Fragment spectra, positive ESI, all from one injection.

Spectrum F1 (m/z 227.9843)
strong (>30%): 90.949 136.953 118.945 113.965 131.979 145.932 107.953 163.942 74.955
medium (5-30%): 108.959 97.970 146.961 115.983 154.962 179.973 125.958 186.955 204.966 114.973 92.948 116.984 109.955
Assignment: Likely inorganic or metal-containing ion. Confidence 0.80. Observed at 413 s.

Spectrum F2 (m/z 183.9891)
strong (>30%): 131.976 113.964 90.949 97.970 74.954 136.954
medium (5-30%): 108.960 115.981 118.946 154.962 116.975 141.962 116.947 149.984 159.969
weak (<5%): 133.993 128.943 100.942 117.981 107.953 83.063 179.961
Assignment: Likely inorganic or metal-containing ion. Confidence 0.80. Observed at 420 s.

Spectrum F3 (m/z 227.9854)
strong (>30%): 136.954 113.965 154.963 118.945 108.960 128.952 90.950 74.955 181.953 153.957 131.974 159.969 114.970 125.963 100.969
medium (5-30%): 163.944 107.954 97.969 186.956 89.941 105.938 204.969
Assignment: Likely inorganic or metal-containing ion. A better scan would help confirm this. Confidence 0.78. Observed at 412 s.

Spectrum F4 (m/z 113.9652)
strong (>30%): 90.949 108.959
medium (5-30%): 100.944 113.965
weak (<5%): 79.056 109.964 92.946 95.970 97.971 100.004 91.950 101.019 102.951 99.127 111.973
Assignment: Reads as iron adduct ion (FeC2H4NO+). Confidence 0.96. Observed at 415 s.

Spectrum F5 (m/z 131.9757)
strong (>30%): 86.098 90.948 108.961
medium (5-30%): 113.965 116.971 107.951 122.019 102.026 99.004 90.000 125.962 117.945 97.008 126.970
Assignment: Likely inorganic or metal-containing ion. Confidence 0.80. Observed at 411 s.

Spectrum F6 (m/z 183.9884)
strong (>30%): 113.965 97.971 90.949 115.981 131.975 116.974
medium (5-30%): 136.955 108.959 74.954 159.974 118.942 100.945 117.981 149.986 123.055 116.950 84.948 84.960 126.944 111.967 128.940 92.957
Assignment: Likely inorganic or metal-containing ion. Confidence 0.80. Observed at 414 s.

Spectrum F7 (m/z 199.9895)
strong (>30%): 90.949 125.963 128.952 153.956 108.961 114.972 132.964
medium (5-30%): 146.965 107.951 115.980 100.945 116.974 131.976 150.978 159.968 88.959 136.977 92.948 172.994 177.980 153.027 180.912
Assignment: Likely inorganic or metal-containing ion. Confidence 0.80. Observed at 419 s.

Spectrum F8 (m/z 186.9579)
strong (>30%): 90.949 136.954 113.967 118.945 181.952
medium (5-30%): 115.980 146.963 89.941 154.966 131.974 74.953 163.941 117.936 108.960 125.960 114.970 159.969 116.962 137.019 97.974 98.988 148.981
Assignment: Likely inorganic or metal-containing ion. Confidence 0.80. Observed at 408 s.

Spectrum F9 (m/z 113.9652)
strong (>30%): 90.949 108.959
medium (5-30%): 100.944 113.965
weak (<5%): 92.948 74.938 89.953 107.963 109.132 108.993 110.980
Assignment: Reads as iron adduct ion (FeC2H4NO+). Confidence 0.96. Observed at 413 s.

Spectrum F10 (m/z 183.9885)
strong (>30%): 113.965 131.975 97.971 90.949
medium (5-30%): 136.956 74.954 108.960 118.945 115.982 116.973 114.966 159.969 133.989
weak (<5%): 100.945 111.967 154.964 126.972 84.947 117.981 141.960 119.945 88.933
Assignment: Likely inorganic or metal-containing ion. Confidence 0.80. Observed at 421 s.

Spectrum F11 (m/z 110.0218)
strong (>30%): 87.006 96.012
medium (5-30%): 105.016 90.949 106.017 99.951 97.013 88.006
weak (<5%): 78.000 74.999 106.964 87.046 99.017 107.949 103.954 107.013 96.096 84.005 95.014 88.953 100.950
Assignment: Reads as magnesium adduct ion (MgC2H4N3O+). A better scan would help confirm this. Confidence 0.90. Observed at 418 s.

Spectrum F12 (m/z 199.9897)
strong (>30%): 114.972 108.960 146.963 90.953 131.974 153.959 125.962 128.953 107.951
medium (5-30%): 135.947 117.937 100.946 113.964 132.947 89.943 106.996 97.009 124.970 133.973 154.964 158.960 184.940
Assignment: Likely inorganic or metal-containing ion. Confidence 0.80. Observed at 417 s.

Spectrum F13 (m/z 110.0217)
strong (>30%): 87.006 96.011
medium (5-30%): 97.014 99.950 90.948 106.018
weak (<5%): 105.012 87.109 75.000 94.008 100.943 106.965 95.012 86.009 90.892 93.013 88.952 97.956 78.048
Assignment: Reads as magnesium adduct ion (MgC2H4N3O+). A better scan would help confirm this. Confidence 0.90. Observed at 419 s.

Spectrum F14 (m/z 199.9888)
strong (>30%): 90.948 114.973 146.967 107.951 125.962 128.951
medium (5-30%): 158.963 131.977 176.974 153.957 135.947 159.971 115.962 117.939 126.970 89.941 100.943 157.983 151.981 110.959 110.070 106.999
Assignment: Likely inorganic or metal-containing ion. A better scan would help confirm this. Confidence 0.78. Observed at 418 s.

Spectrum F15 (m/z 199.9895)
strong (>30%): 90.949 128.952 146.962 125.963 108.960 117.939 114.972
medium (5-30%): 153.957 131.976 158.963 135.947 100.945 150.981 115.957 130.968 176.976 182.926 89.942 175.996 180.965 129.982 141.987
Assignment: Likely inorganic or metal-containing ion. A better scan would help confirm this. Confidence 0.78. Observed at 421 s.

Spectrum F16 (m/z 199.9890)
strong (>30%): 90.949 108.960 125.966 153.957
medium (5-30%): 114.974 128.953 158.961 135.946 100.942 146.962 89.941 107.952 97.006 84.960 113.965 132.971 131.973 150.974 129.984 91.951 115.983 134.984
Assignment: Likely inorganic or metal-containing ion. A better scan would help confirm this. Confidence 0.78. Observed at 415 s.

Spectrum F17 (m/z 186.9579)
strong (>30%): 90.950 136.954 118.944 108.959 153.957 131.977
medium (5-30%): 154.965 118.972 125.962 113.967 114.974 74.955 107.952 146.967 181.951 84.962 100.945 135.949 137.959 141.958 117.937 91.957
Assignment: Likely inorganic or metal-containing ion. Confidence 0.80. Observed at 409 s.

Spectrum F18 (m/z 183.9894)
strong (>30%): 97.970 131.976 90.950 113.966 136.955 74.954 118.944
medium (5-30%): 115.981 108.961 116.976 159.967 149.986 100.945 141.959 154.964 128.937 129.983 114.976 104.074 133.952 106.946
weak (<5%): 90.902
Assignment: Likely inorganic or metal-containing ion. Confidence 0.80. Observed at 418 s.

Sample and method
Sample origin: Mus musculus
Mass spectrometer: maXis
Preparation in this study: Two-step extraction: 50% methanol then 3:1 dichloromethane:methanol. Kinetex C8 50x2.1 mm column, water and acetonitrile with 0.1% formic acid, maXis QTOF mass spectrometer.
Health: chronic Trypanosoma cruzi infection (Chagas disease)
Material: heart tissue
Title: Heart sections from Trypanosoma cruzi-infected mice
